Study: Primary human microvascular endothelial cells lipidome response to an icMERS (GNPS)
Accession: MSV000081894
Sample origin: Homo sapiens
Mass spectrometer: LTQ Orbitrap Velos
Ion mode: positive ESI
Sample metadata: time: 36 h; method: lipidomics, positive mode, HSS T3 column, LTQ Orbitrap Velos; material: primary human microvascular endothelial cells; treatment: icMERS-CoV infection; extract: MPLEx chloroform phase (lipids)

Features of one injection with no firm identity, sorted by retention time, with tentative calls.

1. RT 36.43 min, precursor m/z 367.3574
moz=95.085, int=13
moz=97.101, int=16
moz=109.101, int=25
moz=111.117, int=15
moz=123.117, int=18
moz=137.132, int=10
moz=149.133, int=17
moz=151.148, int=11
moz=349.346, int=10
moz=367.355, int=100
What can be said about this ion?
Best ion formula, uncertain: C24H47O2+. A better scan would help confirm this.
Annotated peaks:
  95.085 = C7H11+
  97.101 = C7H13+
  109.101 = C8H13+
  111.117 = C8H15+
  123.117 = C9H15+
  137.132 = C10H17+
  149.133 = C11H17+
  151.148 = C11H19+
  349.346 = C24H45O+
  367.355 = precursor

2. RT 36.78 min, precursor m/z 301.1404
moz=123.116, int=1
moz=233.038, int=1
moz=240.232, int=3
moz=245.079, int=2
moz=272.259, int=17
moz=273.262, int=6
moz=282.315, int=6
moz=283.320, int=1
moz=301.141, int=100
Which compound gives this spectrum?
Best ion formula, uncertain: C16H22NaO4+.

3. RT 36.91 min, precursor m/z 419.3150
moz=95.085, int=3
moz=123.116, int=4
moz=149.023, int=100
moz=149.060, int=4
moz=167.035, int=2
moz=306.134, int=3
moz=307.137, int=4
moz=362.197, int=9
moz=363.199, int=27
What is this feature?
Likely formula C26H42O4 ([M+H]+, ion C26H43O4+). Likely class: Benzene and substituted derivatives.
Annotated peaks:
  123.116 = C9H15+
  149.023 = C8H5O3+
  149.060 = C9H9O2+
Candidates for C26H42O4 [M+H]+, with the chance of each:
  Diisononyl phthalate, CC(C)CCCCCCOC(=O)c1ccccc1C(=O)OCCCCCCC(C)C 16%
  Octyl decyl phthalate, CCCCCCCCCCOC(=O)c1ccccc1C(=O)OCCCCCCCC 6%
  Dinonyl phthalate, CCCCCCCCCOC(=O)c1ccccc1C(=O)OCCCCCCCCC 5%
  bis(2-ethylheptyl) benzene-1,2-dicarboxylate, CCCCCC(CC)COC(=O)c1ccccc1C(=O)OCC(CC)CCCCC 4%
  something else 69%

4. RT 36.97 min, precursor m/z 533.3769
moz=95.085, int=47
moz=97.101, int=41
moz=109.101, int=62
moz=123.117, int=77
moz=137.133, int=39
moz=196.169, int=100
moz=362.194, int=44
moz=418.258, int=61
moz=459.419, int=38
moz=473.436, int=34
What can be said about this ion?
Small ions: 137.133 C10H17+, 123.117 C9H15+, 109.101 C8H13+, 97.101 C7H13+, 95.085 C7H11+. Formula: undetermined. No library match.

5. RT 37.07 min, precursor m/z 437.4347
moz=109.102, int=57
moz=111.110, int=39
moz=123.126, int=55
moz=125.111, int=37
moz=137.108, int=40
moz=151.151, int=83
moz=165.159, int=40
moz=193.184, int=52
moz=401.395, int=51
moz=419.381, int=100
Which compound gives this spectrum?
Composition C29H57O2+; not identified further. A better scan would help confirm this. Some main peaks are unassigned, so the spectrum may be mixed.

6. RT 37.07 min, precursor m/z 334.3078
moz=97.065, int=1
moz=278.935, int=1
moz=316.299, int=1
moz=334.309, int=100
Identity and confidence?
Best ion formula, uncertain: C20H41NNaO+.

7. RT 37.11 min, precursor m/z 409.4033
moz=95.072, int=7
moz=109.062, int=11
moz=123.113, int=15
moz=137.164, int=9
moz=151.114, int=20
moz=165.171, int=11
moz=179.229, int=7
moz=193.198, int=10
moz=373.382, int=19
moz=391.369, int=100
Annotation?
Composition C27H53O2+; not identified further. A better scan would help confirm this. Some main peaks are unassigned, so the spectrum may be mixed.

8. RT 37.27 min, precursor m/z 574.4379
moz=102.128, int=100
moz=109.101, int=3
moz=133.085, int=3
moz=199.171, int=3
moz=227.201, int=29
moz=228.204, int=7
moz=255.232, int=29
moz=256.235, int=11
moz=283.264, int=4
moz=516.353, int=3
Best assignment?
Small ions: 102.128 C6H16N+. Ranked ion formulas (unconfirmed): C35H61NO3P+, score 0.13. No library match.
